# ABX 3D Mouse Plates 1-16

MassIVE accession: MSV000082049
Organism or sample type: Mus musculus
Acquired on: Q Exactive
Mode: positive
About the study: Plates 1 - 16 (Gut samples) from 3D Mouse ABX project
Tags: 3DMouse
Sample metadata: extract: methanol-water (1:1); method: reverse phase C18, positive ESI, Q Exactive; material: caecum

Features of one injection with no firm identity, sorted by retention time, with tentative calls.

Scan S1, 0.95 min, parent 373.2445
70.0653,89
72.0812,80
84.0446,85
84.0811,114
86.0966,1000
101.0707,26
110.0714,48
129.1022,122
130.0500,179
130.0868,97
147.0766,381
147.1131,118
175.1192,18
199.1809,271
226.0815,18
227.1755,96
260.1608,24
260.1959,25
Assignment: [M+H]+ of C17H32N4O5; a weak lead is Ile-Ile-Gln, CCC(C)C(N)C(=O)NC(C(=O)NC(CCC(N)=O)C(=O)O)C(C)CC or something close to it. Likely class: Polypeptides.
Ranked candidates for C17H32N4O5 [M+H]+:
Ile-Ile-Gln, CCC(C)C(N)C(=O)NC(C(=O)NC(CCC(N)=O)C(=O)O)C(C)CC, p=12%
Ile-Leu-Gln, CCC(C)C(N)C(=O)NC(CC(C)C)C(=O)NC(CCC(N)=O)C(=O)O, p=4%
Leu-Leu-Gln, CC(C)CC(N)C(=O)NC(CC(C)C)C(=O)NC(CCC(N)=O)C(=O)O, p=3%
not listed, p=81%
Assigned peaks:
227.1755: C12H23N2O2+
199.1809: C11H23N2O+
147.1131: C6H15N2O2+
147.0766: C5H11N2O3+
130.0868: C6H12NO2+
130.0500: C5H8NO3+
129.1022: C6H13N2O+
110.0714: C5H8N3+
86.0966: C5H12N+
84.0811: C5H10N+
84.0446: C4H6NO+
72.0812: C4H10N+
70.0653: C4H8N+

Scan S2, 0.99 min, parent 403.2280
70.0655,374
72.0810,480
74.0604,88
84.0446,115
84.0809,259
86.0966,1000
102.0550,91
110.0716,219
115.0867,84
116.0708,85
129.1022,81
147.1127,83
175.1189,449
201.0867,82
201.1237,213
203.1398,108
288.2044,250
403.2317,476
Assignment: [M+H]+ of C16H30N6O6; a weak lead is leucylaspartylarginine, CC(C)CC(N)C(=O)NC(CC(=O)O)C(=O)NC(CCCN=C(N)N)C(=O)O or something close to it.
Assigned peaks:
403.2317: C16H31N6O6+ precursor
288.2044: C12H26N5O3+
203.1398: C9H19N2O3+
201.1237: C9H17N2O3+
201.0867: C8H13N2O4+
175.1189: C6H15N4O2+
147.1127: C6H15N2O2+
129.1022: C6H13N2O+
116.0708: C5H10NO2+
115.0867: C5H11N2O+
110.0716: C5H8N3+
102.0550: C4H8NO2+
86.0966: C5H12N+
84.0809: C5H10N+
84.0446: C4H6NO+
74.0604: C3H8NO+
72.0810: C4H10N+
70.0655: C4H8N+

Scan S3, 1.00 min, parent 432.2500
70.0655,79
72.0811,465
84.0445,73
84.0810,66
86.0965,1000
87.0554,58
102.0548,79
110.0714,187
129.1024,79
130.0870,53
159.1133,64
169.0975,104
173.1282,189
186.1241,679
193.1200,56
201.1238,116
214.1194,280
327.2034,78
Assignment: Small ions: 169.0975 C8H13N2O2+, 159.1133 C7H15N2O2+, 130.0870 C6H12NO2+, 129.1024 C6H13N2O+, 110.0714 C5H8N3+, 102.0548 C4H8NO2+, 87.0554 C3H7N2O+, 86.0965 C5H12N+, 84.0810 C5H10N+, 84.0445 C4H6NO+, 72.0811 C4H10N+, 70.0655 C4H8N+. Commonly read as 110.0714 (histidine immonium), 86.0965 (leucine or isoleucine immonium), though other structures fit. Formula candidates: C23H34N3O5+, score 0.13.

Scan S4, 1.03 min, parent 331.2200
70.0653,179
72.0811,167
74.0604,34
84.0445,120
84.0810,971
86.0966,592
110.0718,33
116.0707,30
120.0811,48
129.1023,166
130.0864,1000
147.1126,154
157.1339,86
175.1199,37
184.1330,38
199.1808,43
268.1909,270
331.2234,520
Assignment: Small ions: 147.1126 C6H15N2O2+, 130.0864 C6H12NO2+, 129.1023 C6H13N2O+, 86.0966 C5H12N+, 84.0810 C5H10N+, 84.0445 C4H6NO+, 72.0811 C4H10N+, 70.0653 C4H8N+. Commonly read as 86.0966 (leucine or isoleucine immonium), 84.0810 (lysine or pipecolate immonium), 70.0653 (proline immonium), though other structures fit.

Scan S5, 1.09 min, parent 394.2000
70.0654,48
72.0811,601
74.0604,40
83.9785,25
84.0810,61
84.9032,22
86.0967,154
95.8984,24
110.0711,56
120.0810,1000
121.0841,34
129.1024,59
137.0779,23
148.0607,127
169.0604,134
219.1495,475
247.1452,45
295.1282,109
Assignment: Small ions: 169.0604 C7H9N2O3+, 129.1024 C6H13N2O+, 120.0810 C8H10N+, 110.0711 C5H8N3+, 86.0967 C5H12N+, 84.0810 C5H10N+, 72.0811 C4H10N+. Commonly read as 120.0810 (phenylalanine immonium), 86.0967 (leucine or isoleucine immonium), though other structures fit. Formula candidates: C16H32N3O6S+, score 0.45.

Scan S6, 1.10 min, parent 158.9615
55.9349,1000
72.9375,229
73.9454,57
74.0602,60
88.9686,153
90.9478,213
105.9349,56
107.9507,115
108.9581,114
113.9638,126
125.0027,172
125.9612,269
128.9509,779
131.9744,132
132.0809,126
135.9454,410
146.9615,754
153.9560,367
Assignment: Reads as inorganic or metal-containing ion.

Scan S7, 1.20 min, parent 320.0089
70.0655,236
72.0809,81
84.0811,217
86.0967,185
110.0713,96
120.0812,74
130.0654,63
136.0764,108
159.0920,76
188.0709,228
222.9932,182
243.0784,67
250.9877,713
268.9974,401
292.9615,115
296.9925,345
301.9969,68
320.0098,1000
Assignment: Small ions: 136.0764 C8H10NO+, 110.0713 C5H8N3+, 86.0967 C5H12N+, 84.0811 C5H10N+, 72.0809 C4H10N+, 70.0655 C4H8N+. Commonly read as 136.0764 (tyrosine immonium), 86.0967 (leucine or isoleucine immonium), 84.0811 (lysine or pipecolate immonium), though other structures fit.

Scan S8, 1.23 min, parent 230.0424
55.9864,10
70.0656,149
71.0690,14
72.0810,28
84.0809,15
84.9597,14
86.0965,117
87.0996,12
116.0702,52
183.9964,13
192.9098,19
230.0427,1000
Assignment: Tentative composition C10H9NNaO4+. Another ion of the same compound would help confirm this.

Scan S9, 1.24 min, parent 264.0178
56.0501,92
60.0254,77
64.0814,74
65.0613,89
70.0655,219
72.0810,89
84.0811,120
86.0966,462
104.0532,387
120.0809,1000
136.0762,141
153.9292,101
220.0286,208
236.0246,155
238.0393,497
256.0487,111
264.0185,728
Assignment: Losses from the precursor: CO2 to 220.0286. Small ions: 70.0655 C4H8N+, 56.0501 C3H6N+. Commonly read as 70.0655 (proline immonium), though other structures fit.

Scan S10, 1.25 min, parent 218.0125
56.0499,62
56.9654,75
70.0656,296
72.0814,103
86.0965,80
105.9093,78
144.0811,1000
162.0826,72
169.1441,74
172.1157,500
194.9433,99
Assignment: Small ions: 56.0499 C3H6N+.

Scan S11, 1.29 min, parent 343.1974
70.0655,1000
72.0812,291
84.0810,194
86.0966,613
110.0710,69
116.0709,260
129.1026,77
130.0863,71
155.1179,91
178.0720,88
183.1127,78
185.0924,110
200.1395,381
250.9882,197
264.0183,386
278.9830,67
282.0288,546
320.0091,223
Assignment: Tentative composition C15H27N4O5+. Possibly formed in the source.
Assigned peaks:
200.1395: C9H18N3O2+
185.0924: C8H13N2O3+
183.1127: C9H15N2O2+
178.0720: C6H12NO5+
155.1179: C8H15N2O+
130.0863: C6H12NO2+
129.1026: C6H13N2O+
116.0709: C5H10NO2+
110.0710: C5H8N3+
86.0966: C5H12N+
84.0810: C5H10N+
72.0812: C4H10N+
70.0655: C4H8N+

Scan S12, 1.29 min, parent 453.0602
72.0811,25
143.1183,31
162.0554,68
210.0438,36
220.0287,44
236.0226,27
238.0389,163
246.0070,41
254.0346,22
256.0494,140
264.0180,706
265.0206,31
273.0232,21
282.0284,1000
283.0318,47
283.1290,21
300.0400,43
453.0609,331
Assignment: Formula candidates: C18H17N2O10S+, score 0.85. The first would be C18H16N2O10S as [M+H]+. If C18H17N2O10S+: main product ions: 282.0284 C8H12NO8S+, 264.0180 C8H10NO7S+, 246.0070 C8H8NO6S+, 220.0287 C7H10NO5S+, 162.0554 C9H8NO2+.

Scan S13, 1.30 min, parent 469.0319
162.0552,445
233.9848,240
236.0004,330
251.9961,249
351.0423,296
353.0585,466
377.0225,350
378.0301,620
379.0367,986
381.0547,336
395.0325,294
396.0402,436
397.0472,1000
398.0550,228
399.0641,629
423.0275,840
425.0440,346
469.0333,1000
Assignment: Losses from the precursor: CO2 to 425.0440, CH2O2 to 423.0275, C2H2O3 to 395.0325. Formula candidates: C19H12F3N2O7S+, score 0.17.

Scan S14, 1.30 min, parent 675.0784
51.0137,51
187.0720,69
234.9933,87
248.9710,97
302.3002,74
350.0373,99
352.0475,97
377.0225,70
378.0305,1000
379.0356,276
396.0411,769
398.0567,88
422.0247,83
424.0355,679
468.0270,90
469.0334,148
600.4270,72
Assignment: Formula candidates: C24H23N2O21+, score 0.08.

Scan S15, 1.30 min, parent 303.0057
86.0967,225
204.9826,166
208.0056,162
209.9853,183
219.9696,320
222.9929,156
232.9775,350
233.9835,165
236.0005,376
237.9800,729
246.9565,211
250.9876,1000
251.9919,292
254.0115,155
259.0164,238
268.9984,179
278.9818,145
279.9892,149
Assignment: Likely iron adduct ion: FeC12H11N2O4+.
